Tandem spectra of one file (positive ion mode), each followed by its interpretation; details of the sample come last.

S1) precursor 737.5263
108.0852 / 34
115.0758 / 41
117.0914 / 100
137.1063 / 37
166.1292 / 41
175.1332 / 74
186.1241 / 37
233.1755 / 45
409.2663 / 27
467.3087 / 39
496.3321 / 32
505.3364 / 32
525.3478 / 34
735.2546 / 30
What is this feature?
Low-mass fragments fit 117.0914 C6H13O2+, 115.0758 C6H11O2+. tR 7.3 min.

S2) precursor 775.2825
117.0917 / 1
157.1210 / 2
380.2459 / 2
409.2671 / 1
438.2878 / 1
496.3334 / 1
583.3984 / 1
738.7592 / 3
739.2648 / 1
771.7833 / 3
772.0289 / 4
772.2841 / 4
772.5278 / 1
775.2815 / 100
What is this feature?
Losses from the precursor: 2 H2O to 739.2648. Low-mass fragments fit 117.0917 C6H13O2+. tR 9.0 min.

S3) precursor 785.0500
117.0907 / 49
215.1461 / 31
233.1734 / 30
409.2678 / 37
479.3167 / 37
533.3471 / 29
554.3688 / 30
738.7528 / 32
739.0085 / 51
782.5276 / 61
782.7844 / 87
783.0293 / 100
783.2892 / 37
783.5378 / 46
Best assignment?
Losses from the precursor: C2H6O to 739.0085. tR 8.2 min.

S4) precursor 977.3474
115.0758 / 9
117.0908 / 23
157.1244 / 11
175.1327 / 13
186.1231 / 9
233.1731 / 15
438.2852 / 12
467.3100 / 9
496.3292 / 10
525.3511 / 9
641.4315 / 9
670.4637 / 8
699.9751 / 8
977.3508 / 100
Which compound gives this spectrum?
Low-mass fragments fit 115.0758 C6H11O2+. tR 7.7 min.

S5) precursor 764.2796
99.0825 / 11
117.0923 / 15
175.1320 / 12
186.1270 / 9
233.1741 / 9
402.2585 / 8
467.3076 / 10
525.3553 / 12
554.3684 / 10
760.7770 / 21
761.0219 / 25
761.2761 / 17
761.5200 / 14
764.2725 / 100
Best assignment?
Low-mass fragments fit 117.0923 C6H13O2+. tR 8.3 min.

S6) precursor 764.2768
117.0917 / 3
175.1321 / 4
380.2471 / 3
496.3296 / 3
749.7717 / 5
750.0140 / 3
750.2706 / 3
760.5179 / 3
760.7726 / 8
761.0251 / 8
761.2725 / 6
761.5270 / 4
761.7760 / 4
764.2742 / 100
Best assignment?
Low-mass fragments fit 117.0917 C6H13O2+. tR 9.1 min.

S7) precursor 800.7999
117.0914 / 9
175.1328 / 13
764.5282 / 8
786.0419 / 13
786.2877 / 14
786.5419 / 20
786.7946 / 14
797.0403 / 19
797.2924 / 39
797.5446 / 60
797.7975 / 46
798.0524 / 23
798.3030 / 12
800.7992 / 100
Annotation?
Unassigned. tR 9.1 min.

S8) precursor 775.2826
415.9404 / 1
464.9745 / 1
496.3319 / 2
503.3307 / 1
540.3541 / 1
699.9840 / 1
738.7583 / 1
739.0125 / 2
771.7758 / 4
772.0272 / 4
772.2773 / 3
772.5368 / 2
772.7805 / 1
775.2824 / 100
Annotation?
No confident match or formula. tR 8.9 min.

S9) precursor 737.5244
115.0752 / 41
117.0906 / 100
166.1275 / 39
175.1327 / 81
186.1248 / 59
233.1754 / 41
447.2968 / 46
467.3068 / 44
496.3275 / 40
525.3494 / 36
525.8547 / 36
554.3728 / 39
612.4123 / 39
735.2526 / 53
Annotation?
Best ion formula, uncertain: C39H76O10P+. The selected precursor is its M+2 isotope peak. tR 7.5 min.

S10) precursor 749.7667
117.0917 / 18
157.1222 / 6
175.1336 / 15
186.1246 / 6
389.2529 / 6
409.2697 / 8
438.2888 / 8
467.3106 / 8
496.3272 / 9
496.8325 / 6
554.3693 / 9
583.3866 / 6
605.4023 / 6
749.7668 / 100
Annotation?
Low-mass fragments fit 117.0917 C6H13O2+. tR 7.6 min.

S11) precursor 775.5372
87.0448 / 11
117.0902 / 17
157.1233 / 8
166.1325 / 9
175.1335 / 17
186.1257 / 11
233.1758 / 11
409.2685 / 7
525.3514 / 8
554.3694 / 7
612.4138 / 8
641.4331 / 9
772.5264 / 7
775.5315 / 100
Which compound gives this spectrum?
Low-mass fragments fit 157.1233 C9H17O2+, 87.0448 C4H7O2+. tR 7.7 min.

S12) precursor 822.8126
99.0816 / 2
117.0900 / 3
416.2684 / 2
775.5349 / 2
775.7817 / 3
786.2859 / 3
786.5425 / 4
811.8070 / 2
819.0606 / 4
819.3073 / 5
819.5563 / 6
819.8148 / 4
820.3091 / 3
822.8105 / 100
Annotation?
Low-mass fragments fit 99.0816 C6H11O+. tR 9.0 min.

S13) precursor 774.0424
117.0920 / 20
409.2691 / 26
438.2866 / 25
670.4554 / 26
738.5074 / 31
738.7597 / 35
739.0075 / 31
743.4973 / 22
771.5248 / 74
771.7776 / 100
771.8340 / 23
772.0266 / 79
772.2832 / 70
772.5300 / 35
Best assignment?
Losses from the precursor: H2O + NH3 to 739.0075. Low-mass fragments fit 117.0920 C6H13O2+. tR 8.9 min.

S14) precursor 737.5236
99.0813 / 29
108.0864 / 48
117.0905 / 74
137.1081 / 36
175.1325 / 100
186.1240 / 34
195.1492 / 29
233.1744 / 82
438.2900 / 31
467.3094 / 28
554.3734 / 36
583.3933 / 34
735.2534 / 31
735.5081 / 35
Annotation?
Low-mass fragments fit 137.1081 C8H13N2+, 99.0813 C6H11O+. tR 7.4 min.

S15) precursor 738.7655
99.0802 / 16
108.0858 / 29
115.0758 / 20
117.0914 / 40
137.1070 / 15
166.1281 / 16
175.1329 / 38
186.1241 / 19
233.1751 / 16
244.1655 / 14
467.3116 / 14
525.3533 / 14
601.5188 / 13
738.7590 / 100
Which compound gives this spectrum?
Low-mass fragments fit 137.1070 C8H13N2+, 117.0914 C6H13O2+, 115.0758 C6H11O2+. tR 7.4 min.

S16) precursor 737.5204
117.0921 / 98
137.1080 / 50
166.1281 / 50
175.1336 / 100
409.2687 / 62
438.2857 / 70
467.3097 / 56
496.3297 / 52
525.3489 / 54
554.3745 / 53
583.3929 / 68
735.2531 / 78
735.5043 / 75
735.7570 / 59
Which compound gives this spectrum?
Low-mass fragments fit 137.1080 C8H13N2+, 117.0921 C6H13O2+. tR 7.7 min.

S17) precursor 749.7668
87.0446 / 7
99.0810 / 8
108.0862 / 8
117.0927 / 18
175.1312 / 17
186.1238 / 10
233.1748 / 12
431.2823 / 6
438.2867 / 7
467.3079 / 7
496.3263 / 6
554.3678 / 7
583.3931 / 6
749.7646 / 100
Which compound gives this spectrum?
Low-mass fragments fit 99.0810 C6H11O+, 87.0446 C4H7O2+. tR 7.5 min.

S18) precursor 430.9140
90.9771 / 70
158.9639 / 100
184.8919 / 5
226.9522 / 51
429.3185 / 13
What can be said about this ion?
Likely salt cluster ion: C6H6O12Na7+. Confidence 0.84. tR 9.3 min.

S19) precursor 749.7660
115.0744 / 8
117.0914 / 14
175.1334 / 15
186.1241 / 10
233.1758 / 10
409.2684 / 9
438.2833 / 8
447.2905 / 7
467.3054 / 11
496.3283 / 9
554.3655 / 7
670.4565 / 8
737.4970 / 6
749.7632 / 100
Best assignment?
No confident match or formula. tR 7.6 min.

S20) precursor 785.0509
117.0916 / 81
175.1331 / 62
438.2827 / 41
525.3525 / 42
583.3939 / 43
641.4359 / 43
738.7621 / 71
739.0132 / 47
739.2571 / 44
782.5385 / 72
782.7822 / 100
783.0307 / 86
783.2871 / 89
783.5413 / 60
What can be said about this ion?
Losses from the precursor: C2H6O to 739.0132. Low-mass fragments fit 117.0916 C6H13O2+. tR 8.1 min.

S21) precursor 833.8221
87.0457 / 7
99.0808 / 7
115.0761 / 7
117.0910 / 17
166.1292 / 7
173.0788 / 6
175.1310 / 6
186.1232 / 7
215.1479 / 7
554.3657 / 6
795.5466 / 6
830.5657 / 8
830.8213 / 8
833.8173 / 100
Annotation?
Low-mass fragments fit 115.0761 C6H11O2+, 99.0808 C6H11O+. tR 7.9 min.

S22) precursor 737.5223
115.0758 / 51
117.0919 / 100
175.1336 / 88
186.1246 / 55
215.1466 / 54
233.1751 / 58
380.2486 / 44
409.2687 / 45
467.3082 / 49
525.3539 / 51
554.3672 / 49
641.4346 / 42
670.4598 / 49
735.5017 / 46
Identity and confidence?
Low-mass fragments fit 117.0919 C6H13O2+, 115.0758 C6H11O2+. tR 7.5 min.

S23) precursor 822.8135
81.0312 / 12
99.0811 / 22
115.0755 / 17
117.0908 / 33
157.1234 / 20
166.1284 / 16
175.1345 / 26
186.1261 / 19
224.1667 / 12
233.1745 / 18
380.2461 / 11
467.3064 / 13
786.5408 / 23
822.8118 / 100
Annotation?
Low-mass fragments fit 157.1234 C9H17O2+, 99.0811 C6H11O+. tR 7.7 min.

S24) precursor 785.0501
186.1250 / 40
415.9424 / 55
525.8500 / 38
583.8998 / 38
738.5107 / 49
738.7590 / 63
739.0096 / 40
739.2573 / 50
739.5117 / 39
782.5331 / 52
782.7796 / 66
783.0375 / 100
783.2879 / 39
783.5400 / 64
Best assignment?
Losses from the precursor: C2H6O to 739.0096. tR 8.6 min.

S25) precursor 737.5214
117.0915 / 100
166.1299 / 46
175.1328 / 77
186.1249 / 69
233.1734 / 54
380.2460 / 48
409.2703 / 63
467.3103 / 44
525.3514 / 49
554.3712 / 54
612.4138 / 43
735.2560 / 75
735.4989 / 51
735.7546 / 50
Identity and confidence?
Low-mass fragments fit 117.0915 C6H13O2+. tR 7.6 min.

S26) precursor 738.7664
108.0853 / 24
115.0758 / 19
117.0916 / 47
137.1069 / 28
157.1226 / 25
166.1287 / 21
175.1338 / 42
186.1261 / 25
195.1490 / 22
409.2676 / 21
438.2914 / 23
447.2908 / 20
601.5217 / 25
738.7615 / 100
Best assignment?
Low-mass fragments fit 117.0916 C6H13O2+, 115.0758 C6H11O2+. tR 7.3 min.

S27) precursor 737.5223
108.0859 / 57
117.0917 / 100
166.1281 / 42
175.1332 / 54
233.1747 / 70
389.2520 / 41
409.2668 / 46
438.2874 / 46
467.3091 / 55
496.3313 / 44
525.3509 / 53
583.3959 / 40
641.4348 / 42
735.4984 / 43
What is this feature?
Low-mass fragments fit 117.0917 C6H13O2+. tR 7.6 min.

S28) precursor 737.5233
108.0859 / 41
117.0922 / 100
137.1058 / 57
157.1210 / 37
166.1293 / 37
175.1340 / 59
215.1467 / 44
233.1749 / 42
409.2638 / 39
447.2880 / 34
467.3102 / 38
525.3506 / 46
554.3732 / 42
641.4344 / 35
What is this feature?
Low-mass fragments fit 117.0922 C6H13O2+. tR 7.5 min.

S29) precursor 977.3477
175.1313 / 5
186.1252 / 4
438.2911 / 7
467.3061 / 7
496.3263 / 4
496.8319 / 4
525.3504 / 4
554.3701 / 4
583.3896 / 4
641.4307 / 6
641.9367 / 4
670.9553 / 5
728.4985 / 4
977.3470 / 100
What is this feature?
Unknown. tR 8.3 min.

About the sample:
Species: Akkermansia muciniphila
Acquired on: impact HD
Extract: methanol-water (4:1)
Study: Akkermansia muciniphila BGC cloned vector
